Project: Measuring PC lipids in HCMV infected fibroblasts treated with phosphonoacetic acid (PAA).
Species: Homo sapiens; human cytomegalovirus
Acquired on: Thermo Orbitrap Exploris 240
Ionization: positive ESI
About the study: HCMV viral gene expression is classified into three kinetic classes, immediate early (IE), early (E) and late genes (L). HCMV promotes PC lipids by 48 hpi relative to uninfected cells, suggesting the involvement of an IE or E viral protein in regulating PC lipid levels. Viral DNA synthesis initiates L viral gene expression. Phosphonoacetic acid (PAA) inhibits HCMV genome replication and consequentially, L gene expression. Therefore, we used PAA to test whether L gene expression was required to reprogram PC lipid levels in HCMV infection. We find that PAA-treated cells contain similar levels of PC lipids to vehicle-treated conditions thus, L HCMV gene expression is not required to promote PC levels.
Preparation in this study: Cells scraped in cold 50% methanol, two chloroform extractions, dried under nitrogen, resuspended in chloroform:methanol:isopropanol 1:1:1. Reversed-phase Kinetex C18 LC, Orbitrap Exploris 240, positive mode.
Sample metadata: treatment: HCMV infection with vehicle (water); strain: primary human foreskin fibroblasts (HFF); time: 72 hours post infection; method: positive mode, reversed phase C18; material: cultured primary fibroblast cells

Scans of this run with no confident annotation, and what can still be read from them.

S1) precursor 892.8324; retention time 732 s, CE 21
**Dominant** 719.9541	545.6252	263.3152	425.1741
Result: Ion formula probably C56H110NO6+. Much of the strong signal is not assigned to this ion.

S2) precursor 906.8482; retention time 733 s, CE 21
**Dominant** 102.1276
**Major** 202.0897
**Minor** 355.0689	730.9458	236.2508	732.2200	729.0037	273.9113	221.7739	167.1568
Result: Ion formula probably C57H112NO6+. (p = 0.76)

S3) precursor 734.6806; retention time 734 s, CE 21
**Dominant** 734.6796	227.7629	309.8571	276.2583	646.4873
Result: Ion formula probably C48H89NNaO2+. Another ion of the same compound would help confirm this. Much of the strong signal is not assigned to this ion.

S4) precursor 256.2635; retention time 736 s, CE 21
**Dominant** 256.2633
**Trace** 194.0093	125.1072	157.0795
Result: Composition C16H34NO+; not identified further. May be an in-source fragment.

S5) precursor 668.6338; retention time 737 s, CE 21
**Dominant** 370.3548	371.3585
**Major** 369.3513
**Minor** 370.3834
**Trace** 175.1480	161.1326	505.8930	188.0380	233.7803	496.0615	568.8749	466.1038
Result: Composition C45H82NO2+; not identified further. Much of the strong signal is not assigned to this ion.

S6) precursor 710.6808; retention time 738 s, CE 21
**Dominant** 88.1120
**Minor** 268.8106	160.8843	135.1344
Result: Ion formula probably C48H88NO2+. (p = 0.62)

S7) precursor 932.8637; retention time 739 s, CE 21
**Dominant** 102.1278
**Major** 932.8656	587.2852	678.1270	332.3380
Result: Ion formula probably C59H114NO6+. (p = 0.54)

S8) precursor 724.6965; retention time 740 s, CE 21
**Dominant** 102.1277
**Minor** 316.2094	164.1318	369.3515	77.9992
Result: Ion formula probably C49H90NO2+. (p = 0.71).
Peaks:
  369.3515: C27H45+

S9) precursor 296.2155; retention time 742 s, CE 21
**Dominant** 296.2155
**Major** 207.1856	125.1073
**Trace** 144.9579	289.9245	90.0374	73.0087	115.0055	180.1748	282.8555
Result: Formula candidates: C16H30N3S+ 0.86. If right, neutral C16H29N3S, [M+H]+. Under C16H30N3S+: fragments: 207.1856 C13H23N2+, 125.1073 C7H13N2+. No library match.

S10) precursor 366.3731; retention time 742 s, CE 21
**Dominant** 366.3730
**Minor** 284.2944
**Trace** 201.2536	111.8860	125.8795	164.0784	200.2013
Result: Ion formula probably C24H48NO+. (p = 0.82).
Peaks:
  366.3730: C24H48NO+ precursor
  284.2944: C18H38NO+ (C6H10 lost)
  200.2013: C12H26NO+

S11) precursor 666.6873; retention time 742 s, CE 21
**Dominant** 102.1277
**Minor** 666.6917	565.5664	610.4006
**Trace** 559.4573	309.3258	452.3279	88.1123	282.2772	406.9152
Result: Formula candidates: C42H88N3O2+ 0.52. Under C42H88N3O2+: peaks explained: 565.5664 C36H73N2O2+, 102.1277 C6H16N+. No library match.

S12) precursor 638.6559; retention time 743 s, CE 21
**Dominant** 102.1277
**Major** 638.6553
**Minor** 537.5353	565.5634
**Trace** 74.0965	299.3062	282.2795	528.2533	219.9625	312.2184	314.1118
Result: Formula candidates: C40H84N3O2+ 0.44. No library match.

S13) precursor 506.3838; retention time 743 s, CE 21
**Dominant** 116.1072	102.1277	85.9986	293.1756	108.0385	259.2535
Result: Ion formula probably C30H52NO5+. (p = 0.75).
Peaks:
  293.1756: C17H25O4+
  116.1072: C6H14NO+
  102.1277: C6H16N+

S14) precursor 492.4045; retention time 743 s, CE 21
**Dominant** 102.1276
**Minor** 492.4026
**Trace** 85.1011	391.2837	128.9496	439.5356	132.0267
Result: Tentatively CCCCCCNC(=O)CCC(C)C1CCC2C3C(O)CC4CC(O)CCC4(C)C3CC(O)C12C (C30H53NO4, [M+H]+). (p = 0.51).
Peaks:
  492.4026: C30H54NO4+ precursor
  102.1276: C6H16N+
Chance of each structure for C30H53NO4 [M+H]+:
  CCCCCCNC(=O)CCC(C)C1CCC2C3C(O)CC4CC(O)CCC4(C)C3CC(O)C12C, p=51%
  CCCCCCNC(=O)CCC(C)C1CCC2C3C(O)C(O)C4CC(O)CCC4(C)C3CCC12C (in silico), p=4%
  not listed, p=45%

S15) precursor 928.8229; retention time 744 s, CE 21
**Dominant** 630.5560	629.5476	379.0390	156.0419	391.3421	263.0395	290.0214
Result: Ion formula probably C59H108NO6+. The selected precursor is its M+2 isotope peak.

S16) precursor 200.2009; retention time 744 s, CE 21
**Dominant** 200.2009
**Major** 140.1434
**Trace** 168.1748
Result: Likely formula C12H25NO ([M+H]+, ion C12H26NO+). (p = 0.76).
Peaks:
  200.2009: C12H26NO+ precursor
  140.1434: C9H18N+ (C3H8O lost)

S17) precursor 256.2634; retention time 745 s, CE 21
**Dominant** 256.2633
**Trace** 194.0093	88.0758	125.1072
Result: Composition C16H34NO+; not identified further. May be an in-source fragment.

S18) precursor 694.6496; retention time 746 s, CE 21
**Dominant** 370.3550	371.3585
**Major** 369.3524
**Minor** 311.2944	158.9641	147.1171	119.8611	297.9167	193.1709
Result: Composition C47H84NO2+; not identified further. Much of the strong signal is not assigned to this ion.

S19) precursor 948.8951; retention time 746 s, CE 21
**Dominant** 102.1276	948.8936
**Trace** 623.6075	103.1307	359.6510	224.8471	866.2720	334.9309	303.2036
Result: Ion formula probably C60H118NO6+. (p = 0.63)

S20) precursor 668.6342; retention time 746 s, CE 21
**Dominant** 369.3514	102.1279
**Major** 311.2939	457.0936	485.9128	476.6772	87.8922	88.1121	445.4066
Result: Ion formula probably C45H82NO2+. (p = 0.69).
Peaks:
  369.3514: C27H45+
  311.2939: C20H39O2+

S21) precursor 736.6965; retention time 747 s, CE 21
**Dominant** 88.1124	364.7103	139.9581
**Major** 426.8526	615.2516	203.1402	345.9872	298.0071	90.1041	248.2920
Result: Ion formula probably C50H90NO2+. Much of the strong signal is not assigned to this ion.

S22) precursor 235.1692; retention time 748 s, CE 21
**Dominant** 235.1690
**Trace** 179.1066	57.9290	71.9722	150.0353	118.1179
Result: Ion formula probably C15H23O2+.

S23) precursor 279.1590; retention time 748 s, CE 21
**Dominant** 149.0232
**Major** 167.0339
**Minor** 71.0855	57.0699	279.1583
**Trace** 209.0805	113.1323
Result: Tentatively MEHP, CCCCC(CC)COC(=O)c1ccccc1C(=O)O (C16H22O4, [M+H]+). Class: Benzene and substituted derivatives. (p = 0.67).
Peaks:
  279.1583: C16H23O4+ precursor
  167.0339: C8H7O4+
  149.0232: C8H5O3+
  71.0855: C5H11+
  57.0699: C4H9+
Chance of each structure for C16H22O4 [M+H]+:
  MEHP, CCCCC(CC)COC(=O)c1ccccc1C(=O)O, p=67%
  Octyl hydrogen phthalate, CCCCCCCCOC(=O)c1ccccc1C(=O)O, p=4%
  not listed, p=29%

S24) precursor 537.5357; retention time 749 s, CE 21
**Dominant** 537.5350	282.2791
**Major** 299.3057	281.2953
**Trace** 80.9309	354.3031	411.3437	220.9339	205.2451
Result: [M+H]+ of C34H68N2O2; probably N-[2-(hexadecanoylamino)ethyl]hexadecanamide, CCCCCCCCCCCCCCCC(=O)NCCNC(=O)CCCCCCCCCCCCCCC or a near isomer. Class: Fatty Acyls. (p = 0.72).
Peaks:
  537.5350: C34H69N2O2+ precursor
  299.3057: C18H39N2O+
  282.2791: C18H36NO+
  281.2953: C18H37N2+
Chance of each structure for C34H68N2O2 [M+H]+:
  N-[2-(hexadecanoylamino)ethyl]hexadecanamide, CCCCCCCCCCCCCCCC(=O)NCCNC(=O)CCCCCCCCCCCCCCC, p=72%
  2-hexyl-N-[2-(2-hexyldecanoylamino)ethyl]decanamide, CCCCCCCCC(CCCCCC)C(=O)NCCNC(=O)C(CCCCCC)CCCCCCCC, p=4%
  not listed, p=24%

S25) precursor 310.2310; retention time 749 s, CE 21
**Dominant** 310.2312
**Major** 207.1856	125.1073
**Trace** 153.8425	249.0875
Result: Ion formula probably C17H32N3S+. (p = 0.71).
Peaks:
  310.2312: C17H32N3S+ precursor
  207.1856: C13H23N2+
  125.1073: C7H13N2+
Chance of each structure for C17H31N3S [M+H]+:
  N,N'-dicyclohexylthiomorpholine-4-carboximidamide, C1CCC(N=C(NC2CCCCC2)N2CCSCC2)CC1, p=14%
  not listed, p=86%
